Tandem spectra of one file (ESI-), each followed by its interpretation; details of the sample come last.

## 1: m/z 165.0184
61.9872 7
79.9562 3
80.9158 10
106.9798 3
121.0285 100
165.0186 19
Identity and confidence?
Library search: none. Tentative formulas, best first: C8H5O4- (42% of fragment height). If right, neutral C8H6O4, [M-H]-. Mass differences fit CO2 to 121.0285. Retention time: 4.8 min. Energy setting: 30.

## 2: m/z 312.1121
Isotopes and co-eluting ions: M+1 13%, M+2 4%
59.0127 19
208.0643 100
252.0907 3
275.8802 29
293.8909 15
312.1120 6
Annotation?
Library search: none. Tentative formulas, best first: C11H22NO7S- (60% of fragment height). If C11H22NO7S-: fragment formulas: 208.0643 C7H14NO4S-, 59.0127 C2H3O2-. Retention time: 4.9 min. Energy setting: 30.

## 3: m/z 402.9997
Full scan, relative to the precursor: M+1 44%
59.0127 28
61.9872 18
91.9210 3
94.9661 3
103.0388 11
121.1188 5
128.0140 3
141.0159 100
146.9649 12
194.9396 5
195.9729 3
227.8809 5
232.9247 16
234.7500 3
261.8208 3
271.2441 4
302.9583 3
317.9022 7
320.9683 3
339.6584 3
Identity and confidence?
Reads as salt cluster ion (C8H15O12PNa3-). Retention time: 5.0 min. Energy setting: 30.

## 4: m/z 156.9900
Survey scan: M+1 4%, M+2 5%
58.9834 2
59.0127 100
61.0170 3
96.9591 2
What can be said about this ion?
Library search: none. Formula: undetermined. Mass differences fit H3PO4 to 59.0127. Retention time: 5.2 min. Energy setting: 30.

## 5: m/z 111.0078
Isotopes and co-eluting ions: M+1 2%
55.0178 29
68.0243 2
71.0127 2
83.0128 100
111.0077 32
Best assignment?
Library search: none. Formula: undetermined. Mass differences fit CO to 83.0128. Retention time: 7.0 min. Energy setting: 30.

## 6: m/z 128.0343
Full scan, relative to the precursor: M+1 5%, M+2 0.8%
82.0287 1 C4H4NO-
84.0444 1 C4H6NO-
85.8930 1
128.0343 100 precursor
Which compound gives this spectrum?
Tentative composition C5H6NO3-. A better scan would help confirm this. Retention time: 9.3 min. Energy setting: 30.

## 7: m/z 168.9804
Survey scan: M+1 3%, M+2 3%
89.0234 16 C3H5O3-
96.9591 100 HO4S-
168.9804 52 precursor
Identity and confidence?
Likely formula C3H6O6S ([M-H]-, ion C3H5O6S-). Class: Organic sulfuric acids and derivatives. Retention time: 10.2 min. Energy setting: 30.

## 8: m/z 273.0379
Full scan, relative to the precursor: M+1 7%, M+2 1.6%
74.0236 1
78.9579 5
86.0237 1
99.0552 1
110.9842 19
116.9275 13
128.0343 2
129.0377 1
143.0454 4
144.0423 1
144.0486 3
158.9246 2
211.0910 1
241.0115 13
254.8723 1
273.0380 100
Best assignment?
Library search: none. Formula: undetermined. Mass differences fit C6H10O5 to 110.9842. Retention time: 10.6 min. Energy setting: 30.

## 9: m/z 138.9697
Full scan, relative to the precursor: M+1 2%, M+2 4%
79.9563 16
94.9798 100 CH3O3S-
138.9697 52 precursor
What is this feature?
Likely Sulfoacetic acid, O=C(O)CS(=O)(=O)O (C2H4O5S, [M-H]-). Class: Organic sulfonic acids and derivatives. Retention time: 10.7 min. Energy setting: 30.
Structure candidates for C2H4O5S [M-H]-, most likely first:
- Sulfoacetic acid, O=C(O)CS(=O)(=O)O (79%)
- something else (21%)

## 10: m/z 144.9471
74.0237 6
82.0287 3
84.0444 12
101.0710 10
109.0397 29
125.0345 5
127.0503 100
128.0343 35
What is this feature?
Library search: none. Formula: undetermined. The spectrum may be mixed. Retention time: 10.7 min. Energy setting: 30.

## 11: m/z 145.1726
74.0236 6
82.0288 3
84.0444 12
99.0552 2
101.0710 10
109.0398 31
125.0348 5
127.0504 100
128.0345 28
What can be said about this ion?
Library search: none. Formula: undetermined. The spectrum may be mixed. Retention time: 10.7 min. Energy setting: 30.

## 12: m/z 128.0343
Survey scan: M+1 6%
82.0288 2 C4H4NO-
84.0300 1
84.0445 1 C4H6NO-
110.0433 1
128.0344 100 precursor
What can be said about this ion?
Tentative composition C5H6NO3-. A better scan would help confirm this. Retention time: 10.7 min. Energy setting: 30.

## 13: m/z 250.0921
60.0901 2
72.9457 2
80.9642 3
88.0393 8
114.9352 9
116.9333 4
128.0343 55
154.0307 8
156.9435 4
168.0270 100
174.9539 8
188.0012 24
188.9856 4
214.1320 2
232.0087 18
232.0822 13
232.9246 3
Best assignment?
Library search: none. Formula: undetermined. The spectrum may be mixed. Retention time: 10.8 min. Energy setting: 30.

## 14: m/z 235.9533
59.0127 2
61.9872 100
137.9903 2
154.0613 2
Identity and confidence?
Likely inorganic or metal-containing ion. A better scan would help confirm this. Retention time: 11.0 min. Energy setting: 30.

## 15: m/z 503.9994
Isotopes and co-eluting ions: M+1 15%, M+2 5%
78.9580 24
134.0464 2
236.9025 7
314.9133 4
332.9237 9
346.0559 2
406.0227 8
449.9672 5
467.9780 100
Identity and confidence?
Likely inorganic or metal-containing ion. Retention time: 11.3 min. Energy setting: 30.

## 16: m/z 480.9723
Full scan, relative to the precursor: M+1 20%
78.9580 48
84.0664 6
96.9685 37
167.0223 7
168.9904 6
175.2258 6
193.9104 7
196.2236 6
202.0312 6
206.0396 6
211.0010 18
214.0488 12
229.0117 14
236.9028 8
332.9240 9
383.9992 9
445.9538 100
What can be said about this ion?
Likely inorganic or metal-containing ion. Retention time: 11.4 min. Energy setting: 30.

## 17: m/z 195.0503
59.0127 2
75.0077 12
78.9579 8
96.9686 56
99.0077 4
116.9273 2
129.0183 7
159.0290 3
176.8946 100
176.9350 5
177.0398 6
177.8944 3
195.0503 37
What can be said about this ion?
Tentative composition C6H11O7-. This spectrum alone may not be enough to confirm it. The spectrum may be mixed. Retention time: 11.7 min. Energy setting: 30.

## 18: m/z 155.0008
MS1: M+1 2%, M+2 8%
58.9834 2
59.0127 100 C2H3O2-
136.9358 4
What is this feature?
Tentative composition C3H7O5S-. This ion alone may not settle the call. Retention time: 13.0 min. Energy setting: 30.

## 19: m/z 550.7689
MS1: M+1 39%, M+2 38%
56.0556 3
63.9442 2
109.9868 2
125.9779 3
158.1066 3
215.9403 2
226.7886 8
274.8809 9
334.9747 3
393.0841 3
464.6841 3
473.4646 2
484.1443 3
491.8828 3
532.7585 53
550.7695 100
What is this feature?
Likely inorganic or metal-containing ion. Retention time: 13.1 min. Energy setting: 30.

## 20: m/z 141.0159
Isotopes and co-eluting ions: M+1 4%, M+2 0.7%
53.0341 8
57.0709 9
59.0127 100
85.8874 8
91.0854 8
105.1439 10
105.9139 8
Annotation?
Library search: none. Formula: undetermined. Retention time: 14.1 min. Energy setting: 30.

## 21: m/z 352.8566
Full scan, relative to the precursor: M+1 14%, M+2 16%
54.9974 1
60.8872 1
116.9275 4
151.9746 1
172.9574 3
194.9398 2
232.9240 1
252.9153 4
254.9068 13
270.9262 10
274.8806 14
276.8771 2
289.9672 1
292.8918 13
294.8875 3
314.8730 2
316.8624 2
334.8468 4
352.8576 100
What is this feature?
Likely inorganic or metal-containing ion. Retention time: 15.2 min. Energy setting: 30.

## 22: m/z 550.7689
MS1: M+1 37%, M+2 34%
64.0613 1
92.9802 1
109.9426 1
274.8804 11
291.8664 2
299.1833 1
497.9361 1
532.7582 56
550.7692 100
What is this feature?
Likely inorganic or metal-containing ion. Retention time: 15.8 min. Energy setting: 30.

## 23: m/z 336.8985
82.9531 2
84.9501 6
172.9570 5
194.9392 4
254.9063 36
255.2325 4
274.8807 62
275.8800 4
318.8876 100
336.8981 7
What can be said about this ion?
Likely inorganic or metal-containing ion. Retention time: 17.5 min. Energy setting: 30.

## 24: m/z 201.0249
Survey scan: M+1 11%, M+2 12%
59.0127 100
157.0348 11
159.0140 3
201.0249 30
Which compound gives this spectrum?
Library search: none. Formula: undetermined. Mass differences fit CO2 to 157.0348. Retention time: 20.5 min. Energy setting: 30.

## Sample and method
Organism or sample type: Mus musculus
MS platform: Thermo Q Exactive HF-X Orbitrap
Preparation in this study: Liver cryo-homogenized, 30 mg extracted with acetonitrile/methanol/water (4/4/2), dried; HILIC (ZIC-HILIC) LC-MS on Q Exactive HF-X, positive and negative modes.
This injection: treatment: fed (control); extract: acetonitrile/methanol/water 4/4/2; genotype: wild type; material: Liver; method: HILIC negative mode
Dataset: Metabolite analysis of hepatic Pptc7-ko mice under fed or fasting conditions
